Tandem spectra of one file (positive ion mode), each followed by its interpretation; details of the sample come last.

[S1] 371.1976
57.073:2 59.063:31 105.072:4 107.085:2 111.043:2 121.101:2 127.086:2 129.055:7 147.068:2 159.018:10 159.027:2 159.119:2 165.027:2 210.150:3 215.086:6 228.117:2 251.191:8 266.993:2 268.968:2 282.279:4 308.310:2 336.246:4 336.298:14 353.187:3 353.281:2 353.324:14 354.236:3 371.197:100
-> By mass alone: 121.101 C9H13+, 107.085 C8H11+. RT 84 s.

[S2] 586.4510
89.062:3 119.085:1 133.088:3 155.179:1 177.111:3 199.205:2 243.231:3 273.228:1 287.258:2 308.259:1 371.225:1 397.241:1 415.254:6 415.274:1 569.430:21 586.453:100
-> Likely formula C29H60O10 ([M+NH4]+, ion C29H64NO10+). RT 85 s.

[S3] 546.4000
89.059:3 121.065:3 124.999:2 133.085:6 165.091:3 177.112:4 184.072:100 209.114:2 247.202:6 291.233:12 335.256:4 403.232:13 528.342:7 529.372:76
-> Precursor loses NH3 to 529.372. RT 90 s.

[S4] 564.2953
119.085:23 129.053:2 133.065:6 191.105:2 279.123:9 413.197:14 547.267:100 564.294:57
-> Best ion formula, uncertain: C33H42NO7+. Confidence 0.57. RT 90 s.
Assigned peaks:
m/z 119.085 C9H11+
m/z 133.065 C9H9O+
m/z 279.123 C15H19O5+
m/z 413.197 C24H29O6+ (loss of C9H13NO)
m/z 547.267 C33H39O7+ (loss of NH3)
m/z 564.294 C33H42NO7+ (precursor)

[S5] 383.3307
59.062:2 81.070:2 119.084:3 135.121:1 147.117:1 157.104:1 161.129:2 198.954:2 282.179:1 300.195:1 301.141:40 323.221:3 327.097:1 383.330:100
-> Best ion formula, uncertain: C27H43O+. The call may need more than this one scan. RT 97 s.

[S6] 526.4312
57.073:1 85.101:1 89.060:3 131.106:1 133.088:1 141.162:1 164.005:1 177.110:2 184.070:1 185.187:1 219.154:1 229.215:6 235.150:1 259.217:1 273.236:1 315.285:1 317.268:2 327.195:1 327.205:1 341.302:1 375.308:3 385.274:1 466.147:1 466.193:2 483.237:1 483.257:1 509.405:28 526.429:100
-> Best ion formula, uncertain: C27H60NO8+. The call may need more than this one scan. Confidence 0.50. RT 100 s.
Assigned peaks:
m/z 131.106 C7H15O2+
m/z 229.215 C14H29O2+
m/z 509.405 C27H57O8+ (loss of NH3)
m/z 526.429 C27H60NO8+ (precursor)

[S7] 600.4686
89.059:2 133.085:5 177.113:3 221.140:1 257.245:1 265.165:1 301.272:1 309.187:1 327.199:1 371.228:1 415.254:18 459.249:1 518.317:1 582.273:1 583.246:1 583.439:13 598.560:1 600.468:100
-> [M+NH4]+ of C30H62O10; probably Polidocanol, CCCCCCCCCCCCOCCOCCOCCOCCOCCOCCOCCOCCOCCO or a near isomer. Likely class: Organooxygen compounds. Confidence 0.84. RT 101 s.
Candidates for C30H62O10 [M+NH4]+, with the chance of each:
Polidocanol, CCCCCCCCCCCCOCCOCCOCCOCCOCCOCCOCCOCCOCCO (84%)
something else (16%)
Assigned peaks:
m/z 89.059 C4H9O2+
m/z 133.085 C6H13O3+
m/z 177.113 C8H17O4+
m/z 301.272 C18H37O3+
m/z 415.254 C18H39O10+ (loss of C12H27N)
m/z 583.439 C30H63O10+ (loss of NH3)
m/z 600.468 C30H66NO10+ (precursor)

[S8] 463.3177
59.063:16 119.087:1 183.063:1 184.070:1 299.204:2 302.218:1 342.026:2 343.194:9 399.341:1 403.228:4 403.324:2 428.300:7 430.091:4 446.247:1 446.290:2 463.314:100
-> Composition C26H43N2O5+; not identified further. Another ion of the same compound would help confirm this. RT 110 s.

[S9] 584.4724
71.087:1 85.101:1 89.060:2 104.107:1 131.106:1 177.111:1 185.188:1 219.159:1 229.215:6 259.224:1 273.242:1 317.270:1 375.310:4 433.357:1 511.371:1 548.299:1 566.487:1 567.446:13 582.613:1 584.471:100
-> Precursor loses NH3 to 567.446. By mass alone: 104.107 C5H14NO+, 89.060 C4H9O2+, 85.101 C6H13+. RT 116 s.

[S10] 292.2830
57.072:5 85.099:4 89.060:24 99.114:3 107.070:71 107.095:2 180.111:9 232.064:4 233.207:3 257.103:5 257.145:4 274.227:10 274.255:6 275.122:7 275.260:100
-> By mass alone: 107.070 C4H11O3+, 89.060 C4H9O2+. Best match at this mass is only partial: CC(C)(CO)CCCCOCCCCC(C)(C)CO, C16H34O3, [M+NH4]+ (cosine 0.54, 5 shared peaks). RT 117 s.

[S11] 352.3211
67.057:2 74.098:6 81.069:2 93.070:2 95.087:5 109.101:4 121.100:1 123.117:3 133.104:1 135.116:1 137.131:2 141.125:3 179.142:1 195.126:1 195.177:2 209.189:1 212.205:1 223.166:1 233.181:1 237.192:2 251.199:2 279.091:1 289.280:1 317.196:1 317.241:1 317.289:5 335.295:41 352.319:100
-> Best ion formula, uncertain: C22H42NO2+. The call may need more than this one scan. Confidence 0.57. RT 120 s.
Assigned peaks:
m/z 81.069 C6H9+
m/z 109.101 C8H13+
m/z 123.117 C9H15+
m/z 251.199 C16H27O2+ (loss of C6H15N)
m/z 335.295 C22H39O2+ (loss of NH3)
m/z 352.319 C22H42NO2+ (precursor)

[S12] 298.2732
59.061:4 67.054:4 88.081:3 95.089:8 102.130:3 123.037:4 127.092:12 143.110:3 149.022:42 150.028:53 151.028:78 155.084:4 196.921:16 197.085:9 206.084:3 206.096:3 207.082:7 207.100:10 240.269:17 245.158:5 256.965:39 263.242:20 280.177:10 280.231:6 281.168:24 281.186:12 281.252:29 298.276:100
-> Best ion formula, uncertain: C18H36NO2+. Much of the strong signal is not assigned to this ion. RT 125 s.

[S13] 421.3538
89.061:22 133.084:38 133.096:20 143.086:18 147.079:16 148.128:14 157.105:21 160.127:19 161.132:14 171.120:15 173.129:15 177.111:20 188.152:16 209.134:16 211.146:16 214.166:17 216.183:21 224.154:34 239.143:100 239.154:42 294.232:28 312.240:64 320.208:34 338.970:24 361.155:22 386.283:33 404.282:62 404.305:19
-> Best ion formula, uncertain: C23H49O6+. Another ion of the same compound would help confirm this. RT 127 s.

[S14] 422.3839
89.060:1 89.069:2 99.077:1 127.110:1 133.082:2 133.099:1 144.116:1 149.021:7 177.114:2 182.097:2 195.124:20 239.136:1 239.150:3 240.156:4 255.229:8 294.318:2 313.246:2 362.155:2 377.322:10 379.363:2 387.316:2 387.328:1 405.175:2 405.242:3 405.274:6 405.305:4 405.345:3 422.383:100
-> Likely formula C23H48O5 ([M+NH4]+, ion C23H52NO5+). RT 131 s.

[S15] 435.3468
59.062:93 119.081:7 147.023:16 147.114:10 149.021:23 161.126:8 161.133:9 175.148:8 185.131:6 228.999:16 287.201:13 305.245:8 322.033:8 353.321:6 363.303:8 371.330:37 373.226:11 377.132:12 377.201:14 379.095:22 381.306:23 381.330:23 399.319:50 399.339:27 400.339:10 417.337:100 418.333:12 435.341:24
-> Composition C27H47O4+; not identified further. RT 131 s.

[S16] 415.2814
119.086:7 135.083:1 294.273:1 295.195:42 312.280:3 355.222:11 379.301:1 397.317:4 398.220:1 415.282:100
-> Best ion formula, uncertain: C21H44KO5+. Another ion of the same compound would help confirm this. RT 132 s.

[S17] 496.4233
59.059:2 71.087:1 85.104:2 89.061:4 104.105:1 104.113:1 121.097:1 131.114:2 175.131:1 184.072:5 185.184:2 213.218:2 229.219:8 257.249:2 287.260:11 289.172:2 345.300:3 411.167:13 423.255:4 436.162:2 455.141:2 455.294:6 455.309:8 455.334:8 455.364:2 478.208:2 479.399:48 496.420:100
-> Best ion formula, uncertain: C26H58NO7+. The call may need more than this one scan. RT 133 s.

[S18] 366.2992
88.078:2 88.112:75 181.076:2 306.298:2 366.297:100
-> By mass alone: 88.112 C5H14N+. Candidate ion formulas, none certain: C22H40NO3+ 0.48. RT 135 s.

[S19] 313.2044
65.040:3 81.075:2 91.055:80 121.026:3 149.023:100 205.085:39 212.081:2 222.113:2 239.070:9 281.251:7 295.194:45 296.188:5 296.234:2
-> Precursor loses H2O to 295.194. By mass alone: 91.055 C7H7+. RT 141 s.

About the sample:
Organism: Homo sapiens
Material: HuH-7_Lok liver cell line cells
Treatment: BSA-oleate
Genotype: vector control
Medium: delipidated serum DMEM
Strain: HuH-7_Lok
Dose: 200 µM oleate for 24 h
Title: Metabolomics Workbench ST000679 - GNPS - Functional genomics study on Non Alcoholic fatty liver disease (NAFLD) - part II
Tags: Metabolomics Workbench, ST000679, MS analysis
